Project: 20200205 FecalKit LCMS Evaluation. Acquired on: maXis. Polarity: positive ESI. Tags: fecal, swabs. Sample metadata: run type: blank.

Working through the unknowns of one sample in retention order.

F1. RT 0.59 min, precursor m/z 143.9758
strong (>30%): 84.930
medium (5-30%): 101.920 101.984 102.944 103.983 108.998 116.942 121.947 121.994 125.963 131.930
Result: Reads as inorganic or metal-containing ion.

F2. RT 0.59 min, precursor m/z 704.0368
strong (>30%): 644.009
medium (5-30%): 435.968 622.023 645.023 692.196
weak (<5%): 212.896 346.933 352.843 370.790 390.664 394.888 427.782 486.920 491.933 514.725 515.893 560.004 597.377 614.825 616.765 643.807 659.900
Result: Candidate ion formulas, none certain: C18H21F3N3O21S+ (55% of fragment height). If right, neutral C18H20F3N3O21S, [M+H]+.

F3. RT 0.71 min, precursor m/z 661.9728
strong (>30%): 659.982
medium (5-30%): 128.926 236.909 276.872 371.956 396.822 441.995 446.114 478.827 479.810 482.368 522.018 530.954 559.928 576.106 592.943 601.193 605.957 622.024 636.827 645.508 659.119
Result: Reads as inorganic or metal-containing ion.

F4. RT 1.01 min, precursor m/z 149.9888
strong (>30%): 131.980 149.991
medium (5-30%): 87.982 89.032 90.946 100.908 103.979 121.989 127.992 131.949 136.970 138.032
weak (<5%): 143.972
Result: Reads as inorganic or metal-containing ion.

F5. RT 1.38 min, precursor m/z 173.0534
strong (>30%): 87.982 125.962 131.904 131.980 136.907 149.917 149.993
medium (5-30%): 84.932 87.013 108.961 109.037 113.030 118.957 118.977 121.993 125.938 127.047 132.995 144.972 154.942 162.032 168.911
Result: Losses from the precursor: CH2O2 to 127.047, C2H4O2 to 113.030, CH2O2 + H2O to 109.037.

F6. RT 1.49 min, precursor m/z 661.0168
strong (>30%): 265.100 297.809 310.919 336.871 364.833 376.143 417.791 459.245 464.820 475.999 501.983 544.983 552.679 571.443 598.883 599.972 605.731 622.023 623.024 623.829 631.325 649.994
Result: Reads as inorganic or metal-containing ion.

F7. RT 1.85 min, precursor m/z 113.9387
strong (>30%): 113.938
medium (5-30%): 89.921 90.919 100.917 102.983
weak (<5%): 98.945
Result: Reads as inorganic or metal-containing ion.

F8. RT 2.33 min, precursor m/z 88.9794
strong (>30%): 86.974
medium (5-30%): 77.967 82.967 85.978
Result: Reads as inorganic or metal-containing ion.
